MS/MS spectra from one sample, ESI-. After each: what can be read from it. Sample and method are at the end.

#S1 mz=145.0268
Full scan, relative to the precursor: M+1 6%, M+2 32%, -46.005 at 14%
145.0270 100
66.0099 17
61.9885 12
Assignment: Ion formula probably C5HN6-. A better scan would help confirm this. Eluted at 8.2 min. Energy setting: 40.

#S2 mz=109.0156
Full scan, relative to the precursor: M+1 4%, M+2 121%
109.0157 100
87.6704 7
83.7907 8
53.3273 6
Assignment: Ion formula C3HN4O-; adduct and structure open. A better scan would help confirm this. Eluted at 8.3 min. Energy setting: 40.

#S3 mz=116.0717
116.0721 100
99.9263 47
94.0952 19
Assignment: Ion formula probably C5H10NO2-. A better scan would help confirm this. The spectrum may be mixed. Eluted at 8.4 min. Energy setting: 30.

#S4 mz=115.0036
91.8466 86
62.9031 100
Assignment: Ion formula C4H3O4-; adduct and structure open. A better scan would help confirm this. The spectrum may be mixed. Eluted at 7.6 min. Energy setting: 10.

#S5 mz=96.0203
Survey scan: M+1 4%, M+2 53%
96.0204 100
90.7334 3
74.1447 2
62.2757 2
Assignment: Ion formula C3H2N3O-; adduct and structure open. A better scan would help confirm this. Eluted at 8.0 min. Energy setting: 40.

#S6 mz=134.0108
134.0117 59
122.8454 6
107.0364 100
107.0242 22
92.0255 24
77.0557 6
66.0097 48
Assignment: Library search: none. Formula: undetermined. The spectrum may be mixed. Eluted at 7.8 min. Energy setting: 40.

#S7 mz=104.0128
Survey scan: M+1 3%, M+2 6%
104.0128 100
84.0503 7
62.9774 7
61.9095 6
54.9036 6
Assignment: Reads as inorganic or metal-containing ion. Eluted at 8.5 min. Energy setting: 40.

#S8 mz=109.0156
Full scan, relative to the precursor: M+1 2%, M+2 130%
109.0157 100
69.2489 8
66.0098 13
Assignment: Likely formula C3H2N4O ([M-H]-, ion C3HN4O-). A better scan would help confirm this. Eluted at 8.1 min. Energy setting: 40.

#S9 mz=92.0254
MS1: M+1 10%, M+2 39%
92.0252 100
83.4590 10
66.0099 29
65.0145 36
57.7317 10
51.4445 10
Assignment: Likely formula C4H3N3 ([M-H]-, ion C4H2N3-). Eluted at 8.4 min. Energy setting: 40.
Peak formulas, by exact mass: 92.0252: C4H2N3- precursor; 65.0145: C3HN2- (loss of HCN)

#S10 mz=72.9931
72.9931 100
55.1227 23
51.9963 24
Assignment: Ion formula C2HO3-; adduct and structure open. This ion alone may not settle the call. The spectrum may be mixed. Eluted at 8.3 min. Energy setting: 30.

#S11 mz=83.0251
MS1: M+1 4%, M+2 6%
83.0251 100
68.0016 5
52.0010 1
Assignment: Likely formula C3H4N2O ([M-H]-, ion C3H3N2O-). A better scan would help confirm this. Eluted at 8.3 min. Energy setting: 40.
Peak formulas, by exact mass: 83.0251: C3H3N2O- precursor; 68.0016: C2N2O-•

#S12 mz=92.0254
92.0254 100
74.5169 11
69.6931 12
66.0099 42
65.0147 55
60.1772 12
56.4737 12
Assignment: Likely formula C4H3N3 ([M-H]-, ion C4H2N3-). The spectrum may be mixed. Eluted at 7.6 min. Energy setting: 40.
Peak formulas, by exact mass: 92.0254: C4H2N3- precursor; 65.0147: C3HN2- (loss of HCN)

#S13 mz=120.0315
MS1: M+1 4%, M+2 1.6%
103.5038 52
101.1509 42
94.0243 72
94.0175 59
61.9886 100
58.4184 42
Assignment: Ion formula probably C4H2N5-. A better scan would help confirm this. Some main peaks are unassigned, so the spectrum may be mixed. Eluted at 7.6 min. Energy setting: 40.

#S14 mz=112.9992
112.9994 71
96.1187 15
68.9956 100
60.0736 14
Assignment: Likely formula C3H2N2O3 ([M-H]-, ion C3HN2O3-). The spectrum may be mixed. Eluted at 7.7 min. Energy setting: 40.

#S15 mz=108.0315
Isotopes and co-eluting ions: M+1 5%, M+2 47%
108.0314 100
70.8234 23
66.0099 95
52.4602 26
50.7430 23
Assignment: Likely formula C3H3N5 ([M-H]-, ion C3H2N5-). A better scan would help confirm this. Eluted at 8.3 min. Energy setting: 40.

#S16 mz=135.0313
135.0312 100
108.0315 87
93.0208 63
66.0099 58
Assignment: Ion formula C5H3N4O-; adduct and structure open. The spectrum may be mixed. Eluted at 7.7 min. Energy setting: 10.

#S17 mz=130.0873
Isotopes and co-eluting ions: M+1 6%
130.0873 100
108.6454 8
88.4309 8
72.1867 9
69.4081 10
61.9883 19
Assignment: Ion formula probably C6H12NO2-. A better scan would help confirm this. Eluted at 8.4 min. Energy setting: 20.

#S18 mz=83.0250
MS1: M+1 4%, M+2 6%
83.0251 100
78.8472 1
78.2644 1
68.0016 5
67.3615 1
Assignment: Likely formula C3H4N2O ([M-H]-, ion C3H3N2O-). A better scan would help confirm this. Eluted at 7.9 min. Energy setting: 40.
Peak formulas, by exact mass: 83.0251: C3H3N2O- precursor; 68.0016: C2N2O-•

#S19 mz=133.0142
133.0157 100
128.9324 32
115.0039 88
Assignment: Ion formula C4H5O5-; adduct and structure open. A better scan would help confirm this. The spectrum may be mixed. Eluted at 8.2 min. Energy setting: 40.
Peak formulas, by exact mass: 133.0157: C4H5O5- precursor; 115.0039: C4H3O4- (loss of H2O)

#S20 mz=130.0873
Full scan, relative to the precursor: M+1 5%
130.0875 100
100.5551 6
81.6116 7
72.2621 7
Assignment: Ion formula C6H12NO2-; adduct and structure open. A better scan would help confirm this. Eluted at 7.6 min. Energy setting: 20.

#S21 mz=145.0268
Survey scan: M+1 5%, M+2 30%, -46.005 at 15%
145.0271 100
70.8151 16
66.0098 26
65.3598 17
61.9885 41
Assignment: Ion formula probably C5HN6-. Possibly formed in the source. Eluted at 8.3 min. Energy setting: 40.

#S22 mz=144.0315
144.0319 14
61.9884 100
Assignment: Ion formula probably C6H2N5-. Some main peaks are unassigned, so the spectrum may be mixed. The spectrum may be mixed. Eluted at 7.6 min. Energy setting: 40.

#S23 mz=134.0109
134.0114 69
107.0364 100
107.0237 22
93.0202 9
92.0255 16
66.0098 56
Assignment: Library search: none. Formula: undetermined. The spectrum may be mixed. Eluted at 8.4 min. Energy setting: 40.

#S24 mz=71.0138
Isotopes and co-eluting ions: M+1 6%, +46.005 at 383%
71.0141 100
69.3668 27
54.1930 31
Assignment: Ion formula probably C3H3O2-. A better scan would help confirm this. Eluted at 8.1 min. Energy setting: 30.

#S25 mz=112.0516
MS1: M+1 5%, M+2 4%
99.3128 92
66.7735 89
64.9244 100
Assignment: Ion formula C4H6N3O-; adduct and structure open. A better scan would help confirm this. Some main peaks are unassigned, so the spectrum may be mixed. Eluted at 7.7 min. Energy setting: 40.

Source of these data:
MS platform: Thermo Orbitrap Exploris 120
This injection: method: QC scan range m/z 70-160; run type: pooled QC; material: Colon; chromatography: HILIC; Atlantis Premier BEH Z-HILIC Column (2.1 × 100 mm, 1.7 μm)
Project: Untargeted metabolomics of the colon tissues from TIGARf/f mice and TIGARf/fVil1-Cre mice
Repository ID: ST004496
